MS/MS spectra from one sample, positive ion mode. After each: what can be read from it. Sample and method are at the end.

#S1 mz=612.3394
Peak: 70.066, Intensity: 93 C4H8N+ | Peak: 72.081, Intensity: 25 C4H10N+ | Peak: 84.081, Intensity: 16 C5H10N+ | Peak: 86.097, Intensity: 100 C5H12N+ | Peak: 116.071, Intensity: 14 C5H10NO2+
Peak: 120.081, Intensity: 22 | Peak: 129.102, Intensity: 7 C6H13N2O+ | Peak: 136.076, Intensity: 6 C8H10NO+ | Peak: 159.092, Intensity: 6 C10H11N2+ | Peak: 199.181, Intensity: 20 C11H23N2O+
Peak: 202.084, Intensity: 14 C10H13NNaO2+ | Peak: 215.140, Intensity: 35 | Peak: 216.142, Intensity: 8 | Peak: 227.176, Intensity: 19 C12H23N2O2+ | Peak: 229.155, Intensity: 19 C11H21N2O3+
Peak: 284.197, Intensity: 23 | Peak: 313.154, Intensity: 6 | Peak: 321.158, Intensity: 8 | Peak: 365.148, Intensity: 38 | Peak: 397.284, Intensity: 6
Peak: 455.226, Intensity: 7 C22H32N4NaO5+ | Peak: 612.338, Intensity: 36 C30H47N5NaO7+ precursor
C30H47N5NaO7+; most likely C30H47N5O7 as [M+Na]+. No structure assigned. Class: Polypeptides. Another ion of the same compound would help confirm this. RT = 3.2 min

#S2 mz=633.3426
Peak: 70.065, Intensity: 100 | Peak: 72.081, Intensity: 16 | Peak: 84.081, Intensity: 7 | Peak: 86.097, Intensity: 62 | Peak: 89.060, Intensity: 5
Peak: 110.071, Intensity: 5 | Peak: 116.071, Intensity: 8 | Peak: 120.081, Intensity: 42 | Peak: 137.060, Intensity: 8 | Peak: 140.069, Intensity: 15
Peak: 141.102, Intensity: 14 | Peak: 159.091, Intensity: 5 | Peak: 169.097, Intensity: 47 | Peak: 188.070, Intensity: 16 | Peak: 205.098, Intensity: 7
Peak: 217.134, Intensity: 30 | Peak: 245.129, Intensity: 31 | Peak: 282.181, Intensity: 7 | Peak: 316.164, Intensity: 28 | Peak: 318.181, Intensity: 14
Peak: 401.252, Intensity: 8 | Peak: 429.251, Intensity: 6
Small ions: 159.091 C10H11N2+, 116.071 C5H10NO2+, 86.097 C5H12N+, 84.081 C5H10N+, 72.081 C4H10N+, 70.065 C4H8N+. Possible markers: 86.097 (leucine or isoleucine immonium), 70.065 (proline immonium). No confident formula. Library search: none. RT = 3.3 min

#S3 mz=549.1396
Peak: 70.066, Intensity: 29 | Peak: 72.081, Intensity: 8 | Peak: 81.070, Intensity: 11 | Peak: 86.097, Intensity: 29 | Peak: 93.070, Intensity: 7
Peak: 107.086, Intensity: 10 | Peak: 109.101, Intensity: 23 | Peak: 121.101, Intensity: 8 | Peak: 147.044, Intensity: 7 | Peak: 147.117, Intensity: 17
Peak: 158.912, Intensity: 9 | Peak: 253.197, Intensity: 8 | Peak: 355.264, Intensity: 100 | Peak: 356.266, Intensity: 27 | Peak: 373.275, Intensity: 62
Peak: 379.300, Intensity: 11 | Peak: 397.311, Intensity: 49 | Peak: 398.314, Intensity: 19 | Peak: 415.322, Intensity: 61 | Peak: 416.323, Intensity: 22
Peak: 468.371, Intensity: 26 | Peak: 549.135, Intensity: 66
Small ions: 147.117 C11H15+, 121.101 C9H13+, 109.101 C8H13+, 107.086 C8H11+, 93.070 C7H9+, 86.097 C5H12N+, 81.070 C6H9+, 72.081 C4H10N+, 70.066 C4H8N+. Possible markers: 86.097 (leucine or isoleucine immonium), 70.066 (proline immonium). No confident formula. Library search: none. RT = 3.7 min

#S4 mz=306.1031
Peak: 58.066, Intensity: 11 C3H8N+ | Peak: 59.069, Intensity: 2 | Peak: 67.029, Intensity: 1 C3H3N2+ | Peak: 81.070, Intensity: 2 C6H9+ | Peak: 91.054, Intensity: 27 C7H7+
Peak: 92.058, Intensity: 13 | Peak: 93.070, Intensity: 2 C7H9+ | Peak: 95.060, Intensity: 6 C5H7N2+ | Peak: 95.086, Intensity: 2 C7H11+ | Peak: 108.056, Intensity: 11 C5H6N3+
Peak: 136.087, Intensity: 7 C7H10N3+ | Peak: 142.993, Intensity: 4 C2H8O3PS+ | Peak: 164.118, Intensity: 35 C9H14N3+ (piece *c1cc(C)nc(N(CC)CC)n1) | Peak: 165.122, Intensity: 4 | Peak: 196.144, Intensity: 1
Peak: 207.089, Intensity: 2 C7H16N2O3P+ (loss of C4H5NS) | Peak: 212.237, Intensity: 6 | Peak: 213.241, Intensity: 11 | Peak: 246.046, Intensity: 2 | Peak: 274.078, Intensity: 2
Peak: 278.072, Intensity: 6 C9H17N3O3PS+ (loss of C2H4) | Peak: 306.103, Intensity: 100 C11H21N3O3PS+ precursor
[M+H]+ of C11H20N3O3PS, probably CCN(CC)c1nc(C)cc(OP(=S)(OC)OC)n1. RT = 5.1 min.
Structure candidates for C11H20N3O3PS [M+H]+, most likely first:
- CCN(CC)c1nc(C)cc(OP(=S)(OC)OC)n1: 0.71
- something else: 0.29

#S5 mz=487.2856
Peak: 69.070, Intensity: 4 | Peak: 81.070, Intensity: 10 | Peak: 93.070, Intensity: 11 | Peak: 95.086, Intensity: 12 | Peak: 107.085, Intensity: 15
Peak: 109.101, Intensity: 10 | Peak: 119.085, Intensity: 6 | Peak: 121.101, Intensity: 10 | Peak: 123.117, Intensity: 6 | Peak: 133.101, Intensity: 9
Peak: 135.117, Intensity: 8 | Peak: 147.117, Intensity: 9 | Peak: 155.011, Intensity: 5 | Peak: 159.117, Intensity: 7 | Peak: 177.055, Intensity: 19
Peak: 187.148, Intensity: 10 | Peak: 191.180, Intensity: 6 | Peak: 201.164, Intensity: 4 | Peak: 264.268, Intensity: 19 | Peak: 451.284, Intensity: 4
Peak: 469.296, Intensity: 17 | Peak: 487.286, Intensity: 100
Small ions: 159.117 C12H15+, 147.117 C11H15+, 135.117 C10H15+, 133.101 C10H13+, 123.117 C9H15+, 121.101 C9H13+, 119.085 C9H11+, 109.101 C8H13+, 107.085 C8H11+, 95.086 C7H11+, 93.070 C7H9+, 81.070 C6H9+, 69.070 C5H9+. No confident formula. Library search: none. RT = 5.1 min

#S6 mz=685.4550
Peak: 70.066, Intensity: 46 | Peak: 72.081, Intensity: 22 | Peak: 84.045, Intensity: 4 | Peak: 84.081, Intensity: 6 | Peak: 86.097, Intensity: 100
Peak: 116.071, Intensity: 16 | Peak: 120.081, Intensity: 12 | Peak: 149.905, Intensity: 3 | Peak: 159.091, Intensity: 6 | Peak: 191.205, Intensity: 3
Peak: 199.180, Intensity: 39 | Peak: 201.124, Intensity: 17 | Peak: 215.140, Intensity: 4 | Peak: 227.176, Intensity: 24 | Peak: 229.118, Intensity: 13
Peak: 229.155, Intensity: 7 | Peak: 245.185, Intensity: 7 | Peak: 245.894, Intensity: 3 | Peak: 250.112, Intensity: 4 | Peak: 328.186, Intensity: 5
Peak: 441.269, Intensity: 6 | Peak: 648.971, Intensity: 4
Small ions: 159.091 C10H11N2+, 116.071 C5H10NO2+, 86.097 C5H12N+, 84.081 C5H10N+, 72.081 C4H10N+, 70.066 C4H8N+. Possible markers: 86.097 (leucine or isoleucine immonium), 70.066 (proline immonium). No confident formula. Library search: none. RT = 3.3 min

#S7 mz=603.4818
Peak: 67.055, Intensity: 16 C5H7+ | Peak: 81.070, Intensity: 42 C6H9+ | Peak: 83.086, Intensity: 7 C6H11+ | Peak: 86.097, Intensity: 7 | Peak: 89.060, Intensity: 6
Peak: 93.070, Intensity: 7 C7H9+ | Peak: 95.085, Intensity: 34 C7H11+ | Peak: 97.101, Intensity: 6 C7H13+ | Peak: 104.107, Intensity: 21 | Peak: 107.086, Intensity: 9 C8H11+
Peak: 109.101, Intensity: 24 C8H13+ | Peak: 119.086, Intensity: 6 C9H11+ | Peak: 121.102, Intensity: 7 C9H13+ | Peak: 123.117, Intensity: 7 C9H15+ | Peak: 133.101, Intensity: 6 C10H13+
Peak: 135.117, Intensity: 16 C10H15+ | Peak: 140.068, Intensity: 38 | Peak: 147.117, Intensity: 10 C11H15+ | Peak: 261.220, Intensity: 19 C18H29O+ | Peak: 279.232, Intensity: 100 C18H31O2+
Peak: 280.235, Intensity: 18 | Peak: 297.242, Intensity: 52 C18H33O3+
C34H67O8+; most likely C34H66O8 as [M+H]+. No structure assigned. Class: Fatty Acyls. RT = 5.1 min

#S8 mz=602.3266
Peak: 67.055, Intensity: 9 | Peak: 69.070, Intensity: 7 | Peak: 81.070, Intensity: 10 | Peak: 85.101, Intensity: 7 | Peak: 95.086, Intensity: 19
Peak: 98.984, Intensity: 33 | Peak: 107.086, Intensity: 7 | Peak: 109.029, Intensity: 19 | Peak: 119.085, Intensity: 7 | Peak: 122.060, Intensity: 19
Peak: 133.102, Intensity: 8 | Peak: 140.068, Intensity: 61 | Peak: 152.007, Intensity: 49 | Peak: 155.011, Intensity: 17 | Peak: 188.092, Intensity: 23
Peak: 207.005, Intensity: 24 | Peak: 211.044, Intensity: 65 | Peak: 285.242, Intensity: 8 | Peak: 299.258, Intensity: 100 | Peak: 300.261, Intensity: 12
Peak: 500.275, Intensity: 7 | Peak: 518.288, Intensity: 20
Small ions: 133.102 C10H13+, 119.085 C9H11+, 107.086 C8H11+, 95.086 C7H11+, 85.101 C6H13+, 81.070 C6H9+, 69.070 C5H9+, 67.055 C5H7+. No confident formula. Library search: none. RT = 4.9 min

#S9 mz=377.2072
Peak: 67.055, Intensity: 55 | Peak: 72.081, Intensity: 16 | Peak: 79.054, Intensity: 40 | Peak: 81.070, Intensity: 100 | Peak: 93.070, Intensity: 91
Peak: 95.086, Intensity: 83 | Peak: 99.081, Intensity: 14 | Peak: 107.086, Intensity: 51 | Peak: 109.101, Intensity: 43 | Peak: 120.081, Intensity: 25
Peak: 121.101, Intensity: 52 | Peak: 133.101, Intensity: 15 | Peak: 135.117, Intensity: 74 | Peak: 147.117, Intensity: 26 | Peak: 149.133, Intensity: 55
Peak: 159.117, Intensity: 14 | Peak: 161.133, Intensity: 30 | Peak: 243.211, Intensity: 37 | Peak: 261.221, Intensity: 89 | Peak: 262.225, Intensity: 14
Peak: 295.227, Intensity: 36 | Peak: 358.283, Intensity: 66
Small ions: 161.133 C12H17+, 159.117 C12H15+, 149.133 C11H17+, 147.117 C11H15+, 135.117 C10H15+, 133.101 C10H13+, 121.101 C9H13+, 109.101 C8H13+, 107.086 C8H11+, 99.081 C6H11O+, 95.086 C7H11+, 93.070 C7H9+, 81.070 C6H9+, 79.054 C6H7+, 72.081 C4H10N+, 67.055 C5H7+. Tentative formulas, best first: C20H29N2O5+ 0.27. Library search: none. RT = 4.3 min

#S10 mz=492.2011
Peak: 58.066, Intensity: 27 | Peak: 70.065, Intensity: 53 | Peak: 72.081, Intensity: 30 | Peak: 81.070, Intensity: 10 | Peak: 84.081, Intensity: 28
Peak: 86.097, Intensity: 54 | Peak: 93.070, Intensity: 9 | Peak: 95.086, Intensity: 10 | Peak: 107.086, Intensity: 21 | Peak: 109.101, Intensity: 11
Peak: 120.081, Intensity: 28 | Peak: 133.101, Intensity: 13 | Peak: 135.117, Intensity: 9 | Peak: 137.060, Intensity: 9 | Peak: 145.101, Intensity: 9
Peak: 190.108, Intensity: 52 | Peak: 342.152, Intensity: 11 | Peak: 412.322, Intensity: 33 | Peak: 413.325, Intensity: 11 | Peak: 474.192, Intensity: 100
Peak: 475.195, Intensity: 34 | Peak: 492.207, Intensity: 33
Precursor loses H2O to 474.192. Tentative formulas, best first: C28H30NO7+ 0.72; C26H31NNaO7+ 0.27. If C28H30NO7+: assigned ions: 474.192 C28H28NO6+, 190.108 C8H16NO4+, 145.101 C11H13+, 137.060 C8H9O2+, 135.117 C10H15+, 133.101 C10H13+, 109.101 C8H13+, 107.086 C8H11+, 95.086 C7H11+, 93.070 C7H9+, 86.097 C5H12N+, 84.081 C5H10N+, 81.070 C6H9+, 72.081 C4H10N+, 70.065 C4H8N+, 58.066 C3H8N+. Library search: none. RT = 3.4 min

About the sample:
Source: Mus musculus
Instrument: Q Exactive
This injection: material: feces; strain: C57BL/6N; method: C18 UHPLC, Q Exactive, positive mode
Data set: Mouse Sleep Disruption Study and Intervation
Keywords: Sleep Disruption
